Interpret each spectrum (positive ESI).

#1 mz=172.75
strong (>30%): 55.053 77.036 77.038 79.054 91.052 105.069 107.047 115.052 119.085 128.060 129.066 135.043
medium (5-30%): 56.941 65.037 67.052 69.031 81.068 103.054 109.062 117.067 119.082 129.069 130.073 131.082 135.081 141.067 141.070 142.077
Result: No formula scored well. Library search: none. Retention time: 867 s.

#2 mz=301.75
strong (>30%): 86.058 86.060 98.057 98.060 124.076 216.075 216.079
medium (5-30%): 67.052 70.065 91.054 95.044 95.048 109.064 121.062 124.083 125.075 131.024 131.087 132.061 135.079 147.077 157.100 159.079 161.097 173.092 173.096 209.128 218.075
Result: By mass alone: 98.060 C5H8NO+, 86.060 C4H8NO+, 70.065 C4H8N+. No formula scored well. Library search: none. Retention time: 866 s.

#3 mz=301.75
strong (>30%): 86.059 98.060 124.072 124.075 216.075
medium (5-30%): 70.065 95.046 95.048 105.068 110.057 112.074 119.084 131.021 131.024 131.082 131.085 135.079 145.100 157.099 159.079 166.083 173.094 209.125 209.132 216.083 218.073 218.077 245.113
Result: By mass alone: 70.065 C4H8N+. Possible markers: 70.065 (proline immonium). No formula scored well. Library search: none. Retention time: 868 s.

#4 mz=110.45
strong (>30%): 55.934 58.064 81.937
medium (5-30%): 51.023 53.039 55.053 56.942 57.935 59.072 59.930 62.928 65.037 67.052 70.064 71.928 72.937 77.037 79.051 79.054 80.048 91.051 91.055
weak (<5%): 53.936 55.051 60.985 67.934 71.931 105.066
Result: No formula scored well. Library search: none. Retention time: 867 s.

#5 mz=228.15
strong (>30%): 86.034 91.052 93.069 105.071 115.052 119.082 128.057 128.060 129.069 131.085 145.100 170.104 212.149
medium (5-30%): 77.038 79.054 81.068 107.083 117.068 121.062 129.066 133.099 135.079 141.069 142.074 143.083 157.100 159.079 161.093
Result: By mass alone: 77.038 C6H5+. No formula scored well. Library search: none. Retention time: 868 s.

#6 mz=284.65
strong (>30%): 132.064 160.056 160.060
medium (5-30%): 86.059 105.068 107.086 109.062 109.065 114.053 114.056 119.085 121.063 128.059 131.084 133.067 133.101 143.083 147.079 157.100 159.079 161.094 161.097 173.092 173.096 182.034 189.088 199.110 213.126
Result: No formula scored well. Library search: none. Retention time: 867 s.

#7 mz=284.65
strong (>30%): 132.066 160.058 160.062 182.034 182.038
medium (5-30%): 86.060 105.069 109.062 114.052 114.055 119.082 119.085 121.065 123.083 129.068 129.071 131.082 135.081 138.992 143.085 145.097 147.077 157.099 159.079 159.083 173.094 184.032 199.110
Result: No formula scored well. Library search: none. Retention time: 868 s.

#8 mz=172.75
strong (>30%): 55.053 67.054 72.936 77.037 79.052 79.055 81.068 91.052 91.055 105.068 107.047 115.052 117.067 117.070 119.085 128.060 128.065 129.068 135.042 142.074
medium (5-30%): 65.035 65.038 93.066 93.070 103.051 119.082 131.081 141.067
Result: No formula scored well. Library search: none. Retention time: 867 s.

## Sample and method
Source given for the study: Water
Run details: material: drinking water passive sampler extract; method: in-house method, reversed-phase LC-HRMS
Keywords: Network
MassIVE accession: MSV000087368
